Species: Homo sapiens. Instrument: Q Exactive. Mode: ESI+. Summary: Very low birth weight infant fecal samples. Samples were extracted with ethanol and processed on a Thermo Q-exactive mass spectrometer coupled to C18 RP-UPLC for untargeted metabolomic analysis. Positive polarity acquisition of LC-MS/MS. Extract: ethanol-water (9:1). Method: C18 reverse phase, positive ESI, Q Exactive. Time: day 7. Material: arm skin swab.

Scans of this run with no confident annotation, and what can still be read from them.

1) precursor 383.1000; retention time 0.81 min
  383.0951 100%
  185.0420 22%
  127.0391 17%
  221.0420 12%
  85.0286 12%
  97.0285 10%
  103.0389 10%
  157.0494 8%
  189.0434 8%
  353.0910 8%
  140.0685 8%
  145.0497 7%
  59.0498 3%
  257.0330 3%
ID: Losses from the precursor: CH2O to 353.0910. Low-mass fragments fit 103.0389 C4H7O3+, 85.0286 C4H5O2+, 59.0498 C3H7O+.

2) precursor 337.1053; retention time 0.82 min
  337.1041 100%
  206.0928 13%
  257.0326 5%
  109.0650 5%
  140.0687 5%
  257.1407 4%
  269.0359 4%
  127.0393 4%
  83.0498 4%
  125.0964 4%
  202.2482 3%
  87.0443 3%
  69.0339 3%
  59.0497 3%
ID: Ion formula probably C18H18NaO5+. A better scan would help confirm this.

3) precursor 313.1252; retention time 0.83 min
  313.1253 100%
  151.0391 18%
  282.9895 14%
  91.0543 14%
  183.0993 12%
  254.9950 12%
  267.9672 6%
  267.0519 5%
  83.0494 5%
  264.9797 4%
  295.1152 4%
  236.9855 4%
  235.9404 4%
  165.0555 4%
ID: Ion formula probably C13H22NaO7+. A better scan would help confirm this. (p = 0.73).
Annotated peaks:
- 83.0494 = C5H7O+
- 91.0543 = C7H7+
- 151.0391 = C8H7O3+
- 165.0555 = C9H9O3+
- 183.0993 = C8H16NaO3+
- 295.1152 = C13H20NaO6+
- 313.1253 = precursor

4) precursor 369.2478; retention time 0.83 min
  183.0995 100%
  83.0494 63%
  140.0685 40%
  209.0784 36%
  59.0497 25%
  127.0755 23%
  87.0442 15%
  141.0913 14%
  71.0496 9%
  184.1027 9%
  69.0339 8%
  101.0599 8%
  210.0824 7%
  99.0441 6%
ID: Low-mass fragments fit 87.0442 C4H7O2+, 71.0496 C4H7O+, 59.0497 C3H7O+.

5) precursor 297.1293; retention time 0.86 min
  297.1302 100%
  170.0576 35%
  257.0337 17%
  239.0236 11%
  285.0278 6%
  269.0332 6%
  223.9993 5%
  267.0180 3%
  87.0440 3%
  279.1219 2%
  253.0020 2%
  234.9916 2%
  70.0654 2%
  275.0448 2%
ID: Low-mass fragments fit 87.0440 C4H7O2+, 70.0654 C4H8N+.

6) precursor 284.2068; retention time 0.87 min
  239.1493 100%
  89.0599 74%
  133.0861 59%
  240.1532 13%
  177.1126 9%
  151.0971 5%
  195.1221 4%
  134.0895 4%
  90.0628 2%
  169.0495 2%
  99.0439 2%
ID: Tentatively 3,6,9,12,15-Pentaoxaheptadecan-1-ol, CCOCCOCCOCCOCCOCCO (C12H26O6, [M+NH4]+). Likely class: Organooxygen compounds. (p = 0.55).
Annotated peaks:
- 89.0599 = C4H9O2+
- 133.0861 = C6H13O3+
- 151.0971 = C6H15O4+
- 195.1221 = C8H19O5+
- 239.1493 = C10H23O6+
Possible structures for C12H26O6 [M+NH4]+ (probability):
- 3,6,9,12,15-Pentaoxaheptadecan-1-ol, CCOCCOCCOCCOCCOCCO: 0.55
- not listed: 0.45

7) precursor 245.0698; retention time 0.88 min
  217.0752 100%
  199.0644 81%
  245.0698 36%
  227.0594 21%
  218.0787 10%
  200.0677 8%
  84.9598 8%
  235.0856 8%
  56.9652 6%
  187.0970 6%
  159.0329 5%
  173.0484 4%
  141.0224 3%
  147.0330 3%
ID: Likely metal adduct ion. (p = 0.85)

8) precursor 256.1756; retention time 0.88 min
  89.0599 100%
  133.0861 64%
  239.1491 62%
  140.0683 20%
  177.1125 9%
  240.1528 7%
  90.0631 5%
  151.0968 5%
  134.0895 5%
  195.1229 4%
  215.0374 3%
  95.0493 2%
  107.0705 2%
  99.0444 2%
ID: [M+NH4]+ of C10H22O6, probably pentaethylene glycol, OCCOCCOCCOCCOCCO. Likely class: Organooxygen compounds. (p = 0.90).
Annotated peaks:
- 89.0599 = C4H9O2+ (piece *CCOCCO)
- 133.0861 = C6H13O3+ (piece *CCOCCOCCO)
- 151.0968 = C6H15O4+ (piece *OCCOCCOCCO)
- 177.1125 = C8H17O4+ (piece *CCOCCOCCOCCO)
- 239.1491 = C10H23O6+
Possible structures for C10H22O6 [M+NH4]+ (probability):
- pentaethylene glycol, OCCOCCOCCOCCOCCO: 0.90
- not listed: 0.10
